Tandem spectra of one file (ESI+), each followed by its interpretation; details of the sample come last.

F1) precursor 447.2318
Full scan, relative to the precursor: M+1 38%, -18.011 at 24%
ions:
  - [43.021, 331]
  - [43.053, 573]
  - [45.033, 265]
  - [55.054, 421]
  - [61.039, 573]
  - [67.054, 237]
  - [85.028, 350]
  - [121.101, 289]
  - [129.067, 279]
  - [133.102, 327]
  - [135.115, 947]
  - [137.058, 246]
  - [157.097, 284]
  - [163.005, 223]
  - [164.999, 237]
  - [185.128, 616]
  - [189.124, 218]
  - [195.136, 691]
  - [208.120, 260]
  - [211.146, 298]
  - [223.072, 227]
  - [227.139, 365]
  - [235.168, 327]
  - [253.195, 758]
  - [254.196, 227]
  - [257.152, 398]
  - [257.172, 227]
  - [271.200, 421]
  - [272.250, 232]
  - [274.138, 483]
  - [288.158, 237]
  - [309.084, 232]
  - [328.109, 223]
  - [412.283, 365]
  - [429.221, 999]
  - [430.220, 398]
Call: Ion formula probably C25H35O7+. A better scan would help confirm this. Confidence 0.88. tR 9.3 min. Collision energy 20.
Peaks: 429.221 C25H33O6+ loss of H2O; 257.172 C14H25O4+ loss of C11H10O3; 257.152 C17H21O2+ loss of C8H14O5; 253.195 C19H25+ loss of C6H10O7; 235.168 C15H23O2+; 227.139 C16H19O+; 223.072 C15H11O2+; 211.146 C16H19+; 195.136 C12H19O2+; 189.124 C13H17O+; 137.058 C8H9O2+; 135.115 C10H15+; 133.102 C10H13+; 129.067 C10H9+; 121.101 C9H13+; 85.028 C4H5O2+; 67.054 C5H7+; 55.054 C4H7+; 45.033 C2H5O+; 43.053 C3H7+

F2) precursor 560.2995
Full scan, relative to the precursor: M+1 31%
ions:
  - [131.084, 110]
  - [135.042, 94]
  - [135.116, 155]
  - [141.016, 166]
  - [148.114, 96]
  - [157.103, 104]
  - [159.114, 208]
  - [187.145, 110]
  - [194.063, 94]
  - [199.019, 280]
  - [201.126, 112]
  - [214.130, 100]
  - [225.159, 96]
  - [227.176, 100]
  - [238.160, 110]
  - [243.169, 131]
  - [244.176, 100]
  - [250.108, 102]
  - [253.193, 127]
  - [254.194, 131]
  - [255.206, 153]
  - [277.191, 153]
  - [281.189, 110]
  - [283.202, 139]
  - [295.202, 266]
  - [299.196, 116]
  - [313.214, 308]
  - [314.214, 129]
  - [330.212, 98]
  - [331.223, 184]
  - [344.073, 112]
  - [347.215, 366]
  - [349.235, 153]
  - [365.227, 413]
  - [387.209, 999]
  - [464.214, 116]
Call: Ion formula probably C27H46NO11+. Likely class: Steroids and steroid derivatives. A better scan would help confirm this. Confidence 0.90. tR 9.3 min. Collision energy 20.
Peaks: 464.214 C20H34NO11+ loss of C7H12; 365.227 C21H33O5+ loss of C6H13NO6; 349.235 C21H33O4+; 331.223 C21H31O3+; 299.196 C20H27O2+; 295.202 C21H27O+; 283.202 C20H27O+; 281.189 C20H25O+; 277.191 C21H25+; 255.206 C19H27+; 253.193 C19H25+; 250.108 C13H16NO4+; 238.160 C17H20N+; 227.176 C17H23+; 201.126 C14H17O+; 194.063 C6H12NO6+; 187.145 C14H19+; 141.016 C6H5O4+; 135.116 C10H15+; 135.042 C8H7O2+; 131.084 C10H11+

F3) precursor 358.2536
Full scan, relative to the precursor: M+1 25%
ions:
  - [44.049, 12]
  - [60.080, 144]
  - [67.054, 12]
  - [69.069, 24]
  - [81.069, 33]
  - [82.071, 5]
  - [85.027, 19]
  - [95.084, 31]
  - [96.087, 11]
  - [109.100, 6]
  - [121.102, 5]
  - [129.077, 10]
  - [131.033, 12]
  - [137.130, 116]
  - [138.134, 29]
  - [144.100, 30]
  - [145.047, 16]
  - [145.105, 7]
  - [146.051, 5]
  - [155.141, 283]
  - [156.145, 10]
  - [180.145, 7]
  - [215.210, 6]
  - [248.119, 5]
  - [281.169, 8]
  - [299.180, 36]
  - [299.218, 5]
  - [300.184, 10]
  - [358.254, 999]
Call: A weak lead: CAR 12:1;O, C19H35NO5, [M+H]+. Confidence 0.61. tR 9.3 min. Collision energy 20.
Peaks: 358.254 C19H36NO5+ (precursor); 155.141 C10H19O+; 145.047 C6H9O4+; 144.100 C7H14NO2+; 137.130 C10H17+; 131.033 C5H7O4+; 95.084 C7H11+; 85.027 C4H5O2+; 81.069 C6H9+; 69.069 C5H9+; 67.054 C5H7+; 60.080 C3H10N+; 44.049 C2H6N+

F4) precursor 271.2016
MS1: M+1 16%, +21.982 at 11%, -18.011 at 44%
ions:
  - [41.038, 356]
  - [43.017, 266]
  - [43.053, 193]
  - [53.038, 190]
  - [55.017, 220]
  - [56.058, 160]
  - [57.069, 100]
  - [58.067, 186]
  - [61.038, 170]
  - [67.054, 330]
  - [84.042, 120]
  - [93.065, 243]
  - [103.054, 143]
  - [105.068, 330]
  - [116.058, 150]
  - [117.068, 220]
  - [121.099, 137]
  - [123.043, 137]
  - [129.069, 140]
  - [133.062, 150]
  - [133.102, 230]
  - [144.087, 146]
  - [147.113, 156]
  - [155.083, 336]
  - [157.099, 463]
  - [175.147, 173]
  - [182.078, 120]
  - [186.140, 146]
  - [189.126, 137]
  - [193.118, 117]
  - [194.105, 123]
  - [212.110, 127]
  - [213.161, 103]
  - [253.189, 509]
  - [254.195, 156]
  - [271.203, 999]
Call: Composition C19H27O+; not identified further. A better scan would help confirm this. Confidence 0.94. tR 9.3 min. Collision energy 20.
Chance of each structure: CC1=CC2=CCC3C(CCC4(C)C(=O)CCC34)C2CC1 as [M+H]+ 15%; Androsta-3,5-dien-17-one, CC12CCC3C(CC=C4C=CCCC43C)C1CCC2=O as [M+H]+ 11%; Dehydroepiandrosterone, CC12CCC3C(CC=C4CC(O)CCC43C)C1CCC2=O as [M+H-H2O]+ 4%; 3beta-Hydroxy-5-androsten-16-one, CC12CCC3C(CC=C4CC(O)CCC43C)C1CC(=O)C2 as [M+H-H2O]+ 4%; not listed 66%
Peaks: 271.203 C19H27O+ (precursor); 213.161 C16H21+ loss of C3H6O; 189.126 C13H17O+ loss of C6H10; 175.147 C13H19+ loss of C6H8O; 157.099 C12H13+ loss of C7H14O; 155.083 C12H11+ loss of C7H16O; 133.102 C10H13+ loss of C9H14O; 129.069 C10H9+ loss of C9H18O; 121.099 C9H13+ loss of C10H14O; 117.068 C9H9+ loss of C10H18O; 105.068 C8H9+ loss of C11H18O; 103.054 C8H7+ loss of C11H20O; 67.054 C5H7+; 57.069 C4H9+; 55.017 C3H3O+; 53.038 C4H5+; 43.053 C3H7+; 43.017 C2H3O+; 41.038 C3H5+

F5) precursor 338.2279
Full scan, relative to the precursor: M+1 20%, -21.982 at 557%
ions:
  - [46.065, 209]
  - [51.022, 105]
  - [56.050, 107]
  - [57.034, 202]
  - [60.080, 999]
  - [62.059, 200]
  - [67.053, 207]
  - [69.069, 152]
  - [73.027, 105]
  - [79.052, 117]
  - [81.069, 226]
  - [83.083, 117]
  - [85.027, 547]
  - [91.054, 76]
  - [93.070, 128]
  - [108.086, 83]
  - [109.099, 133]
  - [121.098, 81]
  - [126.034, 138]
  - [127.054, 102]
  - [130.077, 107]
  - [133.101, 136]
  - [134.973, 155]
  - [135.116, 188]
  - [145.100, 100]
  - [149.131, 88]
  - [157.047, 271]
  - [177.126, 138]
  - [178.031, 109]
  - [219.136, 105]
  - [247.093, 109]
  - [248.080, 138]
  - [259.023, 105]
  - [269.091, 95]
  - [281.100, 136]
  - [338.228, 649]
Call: Likely formula C19H31NO4 ([M+H]+, ion C19H32NO4+). A better scan would help confirm this. Confidence 0.71. tR 9.3 min. Collision energy 20.
Peaks: 338.228 C19H32NO4+ (precursor); 219.136 C14H19O2+ loss of C5H13NO2; 177.126 C12H17O+ loss of C7H15NO3; 157.047 C7H9O4+ loss of C12H23N; 149.131 C11H17+ loss of C8H15NO4; 145.100 C11H13+ loss of C8H19NO4; 135.116 C10H15+; 133.101 C10H13+; 127.054 C10H7+; 109.099 C8H13+; 93.070 C7H9+; 91.054 C7H7+; 85.027 C4H5O2+; 81.069 C6H9+; 79.052 C6H7+; 73.027 C3H5O2+; 69.069 C5H9+; 67.053 C5H7+; 62.059 C2H8NO+; 60.080 C3H10N+; 57.034 C3H5O+; 56.050 C3H6N+; 51.022 C4H3+; 46.065 C2H8N+

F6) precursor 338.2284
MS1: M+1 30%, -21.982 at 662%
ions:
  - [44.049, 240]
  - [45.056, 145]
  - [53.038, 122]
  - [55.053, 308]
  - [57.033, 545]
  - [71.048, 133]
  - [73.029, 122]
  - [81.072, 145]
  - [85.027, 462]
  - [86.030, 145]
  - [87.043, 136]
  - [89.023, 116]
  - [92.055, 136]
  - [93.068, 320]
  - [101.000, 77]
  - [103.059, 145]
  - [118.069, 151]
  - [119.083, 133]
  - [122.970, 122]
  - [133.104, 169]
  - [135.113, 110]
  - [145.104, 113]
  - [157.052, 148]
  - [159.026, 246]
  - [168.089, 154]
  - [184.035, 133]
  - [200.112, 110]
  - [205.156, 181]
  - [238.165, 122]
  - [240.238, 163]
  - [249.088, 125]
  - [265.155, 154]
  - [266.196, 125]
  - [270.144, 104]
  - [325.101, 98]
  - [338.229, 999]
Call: Likely formula C19H31NO4 ([M+H]+, ion C19H32NO4+). A better scan would help confirm this. Confidence 0.71. tR 9.3 min. Collision energy 20.
Peaks: 338.229 C19H32NO4+ (precursor); 205.156 C14H21O+ loss of C5H11NO3; 119.083 C9H11+; 93.068 C7H9+; 89.023 C3H5O3+; 87.043 C4H7O2+; 85.027 C4H5O2+; 73.029 C3H5O2+; 71.048 C4H7O+; 57.033 C3H5O+; 55.053 C4H7+; 53.038 C4H5+; 44.049 C2H6N+

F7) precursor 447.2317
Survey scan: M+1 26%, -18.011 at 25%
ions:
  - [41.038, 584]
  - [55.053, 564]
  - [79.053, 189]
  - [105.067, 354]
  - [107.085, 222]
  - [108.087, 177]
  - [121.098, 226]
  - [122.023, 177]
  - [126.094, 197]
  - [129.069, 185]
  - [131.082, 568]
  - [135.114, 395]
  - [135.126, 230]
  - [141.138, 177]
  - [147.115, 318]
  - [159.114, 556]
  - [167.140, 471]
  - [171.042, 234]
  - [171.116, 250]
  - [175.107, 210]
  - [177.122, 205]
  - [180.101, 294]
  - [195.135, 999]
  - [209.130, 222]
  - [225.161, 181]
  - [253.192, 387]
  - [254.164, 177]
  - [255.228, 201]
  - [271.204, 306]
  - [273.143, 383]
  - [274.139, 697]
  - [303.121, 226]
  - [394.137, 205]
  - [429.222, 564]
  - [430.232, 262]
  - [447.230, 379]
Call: Ion formula probably C25H35O7+. A better scan would help confirm this. Confidence 0.89. tR 9.3 min. Collision energy 20.
Peaks: 447.230 C25H35O7+ (precursor); 429.222 C25H33O6+ loss of H2O; 303.121 C17H19O5+ loss of C8H16O2; 271.204 C19H27O+ loss of C6H8O6; 253.192 C19H25+ loss of C6H10O7; 225.161 C17H21+; 209.130 C16H17+; 195.135 C12H19O2+; 171.116 C13H15+; 171.042 C11H7O2+; 167.140 C11H19O+; 147.115 C11H15+; 129.069 C10H9+; 107.085 C8H11+; 79.053 C6H7+; 55.053 C4H7+; 41.038 C3H5+

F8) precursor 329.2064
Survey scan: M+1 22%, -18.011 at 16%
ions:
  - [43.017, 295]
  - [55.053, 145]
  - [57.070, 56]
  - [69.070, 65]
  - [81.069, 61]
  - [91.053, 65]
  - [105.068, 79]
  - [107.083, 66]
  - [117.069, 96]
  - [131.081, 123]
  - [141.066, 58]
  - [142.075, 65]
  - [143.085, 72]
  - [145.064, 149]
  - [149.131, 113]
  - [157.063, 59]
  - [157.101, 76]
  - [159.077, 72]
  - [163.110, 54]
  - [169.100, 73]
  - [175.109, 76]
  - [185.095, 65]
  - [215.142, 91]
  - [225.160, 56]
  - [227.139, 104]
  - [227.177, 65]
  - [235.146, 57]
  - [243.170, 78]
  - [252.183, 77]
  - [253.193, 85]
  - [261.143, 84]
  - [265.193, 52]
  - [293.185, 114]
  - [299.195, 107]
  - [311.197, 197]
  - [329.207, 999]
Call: Composition C21H29O3+; not identified further. A better scan would help confirm this. Confidence 0.96. tR 9.3 min. Collision energy 20.
Chance of each structure: Tetrahydrocortisone, CC12CCC(O)CC1CCC1C2C(=O)CC2(C)C1CCC2(O)C(=O)CO as [M+H-2H2O]+ 30%; Nomegestrol, CC(=O)C1(O)CCC2C3C=C(C)C4=CC(=O)CCC4C3CCC21C as [M+H]+ 11%; CC12CCC(O)CC1=CCC1C2CCC2(C)C1CC1OC12C(=O)CO as [M+H-H2O]+ 5%; CC(O)C1CCC2C3C=CC4=CC(=O)C5OC5C4(C)C3CCC12C as [M+H]+ 3%; not listed 51%
Peaks: 329.207 C21H29O3+ (precursor); 311.197 C21H27O2+ loss of H2O; 293.185 C21H25O+ loss of 2 H2O; 265.193 C20H25+ loss of CH2O2 + H2O; 253.193 C19H25+ loss of C2H4O3; 235.146 C18H19+ loss of C3H10O3; 227.177 C17H23+ loss of C4H6O3; 225.160 C17H21+ loss of C4H8O3; 215.142 C15H19O+ loss of C6H10O2; 185.095 C13H13O+ loss of C8H16O2; 175.109 C12H15O+ loss of C9H14O2; 169.100 C13H13+ loss of C8H16O3; 163.110 C11H15O+ loss of C10H14O2; 157.101 C12H13+ loss of C9H16O3; 157.063 C11H9O+ loss of C10H20O2; 149.131 C11H17+ loss of C10H12O3; 145.064 C10H9O+ loss of C11H20O2; 143.085 C11H11+ loss of C10H18O3; 117.069 C9H9+; 107.083 C8H11+; 105.068 C8H9+; 91.053 C7H7+; 81.069 C6H9+; 69.070 C5H9+; 57.070 C4H9+; 55.053 C4H7+; 43.017 C2H3O+

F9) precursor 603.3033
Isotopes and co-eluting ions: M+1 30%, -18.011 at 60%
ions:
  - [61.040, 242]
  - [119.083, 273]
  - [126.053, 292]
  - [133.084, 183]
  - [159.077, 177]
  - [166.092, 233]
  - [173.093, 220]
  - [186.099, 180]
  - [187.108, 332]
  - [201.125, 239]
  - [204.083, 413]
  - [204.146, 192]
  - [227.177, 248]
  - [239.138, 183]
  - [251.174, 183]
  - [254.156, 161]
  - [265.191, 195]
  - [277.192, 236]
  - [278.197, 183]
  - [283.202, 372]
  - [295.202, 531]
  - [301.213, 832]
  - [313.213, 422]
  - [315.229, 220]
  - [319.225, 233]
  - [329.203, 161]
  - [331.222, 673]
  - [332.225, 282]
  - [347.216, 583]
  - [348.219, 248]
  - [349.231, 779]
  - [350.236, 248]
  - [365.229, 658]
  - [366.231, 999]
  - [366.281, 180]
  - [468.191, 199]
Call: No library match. Formula: undetermined. tR 9.3 min. Collision energy 20.

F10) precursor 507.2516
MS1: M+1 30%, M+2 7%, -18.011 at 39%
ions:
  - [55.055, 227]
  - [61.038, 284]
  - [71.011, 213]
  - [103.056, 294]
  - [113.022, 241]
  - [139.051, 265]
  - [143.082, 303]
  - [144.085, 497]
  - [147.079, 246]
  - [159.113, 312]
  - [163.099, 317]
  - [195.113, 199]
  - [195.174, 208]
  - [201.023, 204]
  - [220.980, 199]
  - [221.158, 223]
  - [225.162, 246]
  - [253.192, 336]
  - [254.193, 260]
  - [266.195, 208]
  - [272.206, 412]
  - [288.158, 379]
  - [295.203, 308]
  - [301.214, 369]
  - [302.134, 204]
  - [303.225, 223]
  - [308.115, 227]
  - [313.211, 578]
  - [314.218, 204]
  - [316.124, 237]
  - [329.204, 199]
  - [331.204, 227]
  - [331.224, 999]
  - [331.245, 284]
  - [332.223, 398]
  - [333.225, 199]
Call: Ion formula probably C27H39O9+. A better scan would help confirm this. tR 9.3 min. Collision energy 20.

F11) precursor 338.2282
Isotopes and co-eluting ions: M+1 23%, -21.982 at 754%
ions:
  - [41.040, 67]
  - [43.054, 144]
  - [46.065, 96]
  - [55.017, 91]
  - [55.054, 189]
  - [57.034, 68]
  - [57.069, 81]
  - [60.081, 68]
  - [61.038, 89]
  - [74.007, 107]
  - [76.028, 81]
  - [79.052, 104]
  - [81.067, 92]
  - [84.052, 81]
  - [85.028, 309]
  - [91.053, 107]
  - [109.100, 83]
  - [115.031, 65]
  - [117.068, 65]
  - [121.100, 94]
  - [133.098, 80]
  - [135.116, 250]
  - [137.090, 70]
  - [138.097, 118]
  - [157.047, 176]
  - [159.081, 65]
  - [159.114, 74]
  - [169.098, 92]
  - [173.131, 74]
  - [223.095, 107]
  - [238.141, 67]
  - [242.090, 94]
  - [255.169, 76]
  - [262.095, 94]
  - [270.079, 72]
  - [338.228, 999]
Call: Likely formula C19H31NO4 ([M+H]+, ion C19H32NO4+). A better scan would help confirm this. Confidence 0.71. tR 9.3 min. Collision energy 20.
Peaks: 338.228 C19H32NO4+ (precursor); 238.141 C13H20NO3+ loss of C6H12O; 223.095 C12H15O4+ loss of C7H17N; 173.131 C13H17+ loss of C6H15NO4; 159.081 C11H11O+ loss of C8H21NO3; 157.047 C7H9O4+ loss of C12H23N; 135.116 C10H15+; 121.100 C9H13+; 117.068 C9H9+; 109.100 C8H13+; 91.053 C7H7+; 85.028 C4H5O2+; 79.052 C6H7+; 60.081 C3H10N+; 57.069 C4H9+; 57.034 C3H5O+; 55.054 C4H7+; 55.017 C3H3O+; 46.065 C2H8N+; 43.054 C3H7+; 41.040 C3H5+

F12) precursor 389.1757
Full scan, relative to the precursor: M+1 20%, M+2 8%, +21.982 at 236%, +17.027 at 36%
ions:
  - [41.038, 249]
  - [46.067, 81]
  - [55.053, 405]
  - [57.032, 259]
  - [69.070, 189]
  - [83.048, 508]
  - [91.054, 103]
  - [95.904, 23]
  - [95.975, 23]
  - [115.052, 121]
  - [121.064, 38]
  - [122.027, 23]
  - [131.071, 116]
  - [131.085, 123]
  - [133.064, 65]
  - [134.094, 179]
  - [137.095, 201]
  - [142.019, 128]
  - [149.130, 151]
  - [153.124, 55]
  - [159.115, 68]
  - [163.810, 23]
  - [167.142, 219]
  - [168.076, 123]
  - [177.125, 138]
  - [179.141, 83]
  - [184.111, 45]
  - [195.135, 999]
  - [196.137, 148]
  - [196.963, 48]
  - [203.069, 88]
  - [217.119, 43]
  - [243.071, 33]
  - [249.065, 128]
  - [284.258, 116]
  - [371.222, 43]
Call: Composition C18H29O9+; not identified further. A better scan would help confirm this. Confidence 0.93. tR 9.3 min. Collision energy 20.
Peaks: 203.069 C12H11O3+ loss of C6H18O6; 195.135 C12H19O2+ loss of C6H10O7; 179.141 C12H19O+; 177.125 C12H17O+; 167.142 C11H19O+; 159.115 C12H15+; 149.130 C11H17+; 137.095 C9H13O+; 133.064 C9H9O+; 131.085 C10H11+; 131.071 C6H11O3+; 91.054 C7H7+; 83.048 C5H7O+; 69.070 C5H9+; 57.032 C3H5O+; 55.053 C4H7+; 41.038 C3H5+

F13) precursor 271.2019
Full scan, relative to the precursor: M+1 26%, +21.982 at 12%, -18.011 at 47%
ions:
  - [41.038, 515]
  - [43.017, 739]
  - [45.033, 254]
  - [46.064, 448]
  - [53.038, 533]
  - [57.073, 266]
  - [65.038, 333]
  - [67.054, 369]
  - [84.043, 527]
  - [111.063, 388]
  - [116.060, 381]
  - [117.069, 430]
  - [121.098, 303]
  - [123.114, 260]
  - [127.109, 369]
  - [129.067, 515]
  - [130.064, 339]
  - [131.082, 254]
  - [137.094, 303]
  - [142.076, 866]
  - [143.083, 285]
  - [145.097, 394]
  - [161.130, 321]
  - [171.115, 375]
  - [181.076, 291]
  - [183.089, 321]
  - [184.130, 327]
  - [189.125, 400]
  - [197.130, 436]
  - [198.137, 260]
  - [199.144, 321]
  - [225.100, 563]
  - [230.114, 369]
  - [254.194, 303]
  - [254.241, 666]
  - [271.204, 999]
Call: Composition C19H27O+; not identified further. A better scan would help confirm this. Some main peaks are unassigned, so the spectrum may be mixed. tR 9.3 min. Collision energy 20.

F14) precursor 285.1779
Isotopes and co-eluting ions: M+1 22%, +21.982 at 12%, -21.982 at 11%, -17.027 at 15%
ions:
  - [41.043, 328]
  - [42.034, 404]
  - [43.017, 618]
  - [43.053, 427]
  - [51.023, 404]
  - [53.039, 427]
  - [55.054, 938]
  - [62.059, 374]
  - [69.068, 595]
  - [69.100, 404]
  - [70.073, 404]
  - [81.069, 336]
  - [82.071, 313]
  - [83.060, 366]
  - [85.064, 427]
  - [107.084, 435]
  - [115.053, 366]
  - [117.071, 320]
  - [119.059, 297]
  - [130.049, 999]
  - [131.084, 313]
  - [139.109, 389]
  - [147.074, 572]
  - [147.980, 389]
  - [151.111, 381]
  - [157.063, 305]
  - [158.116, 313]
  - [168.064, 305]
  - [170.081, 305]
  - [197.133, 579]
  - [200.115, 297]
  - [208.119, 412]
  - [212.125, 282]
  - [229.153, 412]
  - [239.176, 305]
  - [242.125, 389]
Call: Likely formula C14H24N2O4 ([M+H]+, ion C14H25N2O4+). Likely class: Carboxylic acids and derivatives. A better scan would help confirm this. Confidence 0.72. tR 9.3 min. Collision energy 20.
Peaks: 239.176 C13H23N2O2+ loss of CH2O2; 229.153 C11H21N2O3+ loss of C3H4O; 212.125 C11H18NO3+ loss of C3H7NO; 170.081 C8H12NO3+ loss of C6H13NO; 168.064 C8H10NO3+ loss of C6H15NO; 158.116 C8H16NO2+ loss of C6H9NO2; 157.063 C11H9O+ loss of C3H16N2O3; 151.111 C10H15O+ loss of C4H10N2O3; 147.074 C5H11N2O3+ loss of C9H14O; 131.084 C10H11+ loss of C4H14N2O4; 130.049 C5H8NO3+ loss of C9H17NO; 119.059 C7H7N2+ loss of C7H18O4; 115.053 C9H7+ loss of C5H18N2O4; 107.084 C8H11+ loss of C6H14N2O4; 85.064 C5H9O+; 83.060 C4H7N2+; 81.069 C6H9+; 69.068 C5H9+; 62.059 C2H8NO+; 55.054 C4H7+; 53.039 C4H5+; 51.023 C4H3+; 43.053 C3H7+; 43.017 C2H3O+; 42.034 C2H4N+

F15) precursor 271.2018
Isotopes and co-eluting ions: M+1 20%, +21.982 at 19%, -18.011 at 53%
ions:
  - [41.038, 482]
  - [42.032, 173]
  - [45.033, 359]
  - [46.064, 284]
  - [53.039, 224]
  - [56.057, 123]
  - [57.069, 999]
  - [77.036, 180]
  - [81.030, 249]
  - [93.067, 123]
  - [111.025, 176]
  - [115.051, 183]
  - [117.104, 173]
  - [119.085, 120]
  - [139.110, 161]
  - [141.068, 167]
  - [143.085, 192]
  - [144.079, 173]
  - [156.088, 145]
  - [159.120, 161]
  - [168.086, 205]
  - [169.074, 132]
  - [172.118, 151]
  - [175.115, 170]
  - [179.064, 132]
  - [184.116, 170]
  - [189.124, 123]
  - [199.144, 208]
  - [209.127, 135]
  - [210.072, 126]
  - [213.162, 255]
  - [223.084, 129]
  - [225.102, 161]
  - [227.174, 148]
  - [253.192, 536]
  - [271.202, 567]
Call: Composition C19H27O+; not identified further. A better scan would help confirm this. tR 9.3 min. Collision energy 20.

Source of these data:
Organism: Homo sapiens
Mass spectrometer: Bruker TIMS tof MS
Preparation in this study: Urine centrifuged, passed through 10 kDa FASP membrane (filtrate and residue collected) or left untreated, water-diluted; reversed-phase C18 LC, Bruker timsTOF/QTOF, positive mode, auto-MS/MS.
Extract: untreated raw urine
Material: urine
This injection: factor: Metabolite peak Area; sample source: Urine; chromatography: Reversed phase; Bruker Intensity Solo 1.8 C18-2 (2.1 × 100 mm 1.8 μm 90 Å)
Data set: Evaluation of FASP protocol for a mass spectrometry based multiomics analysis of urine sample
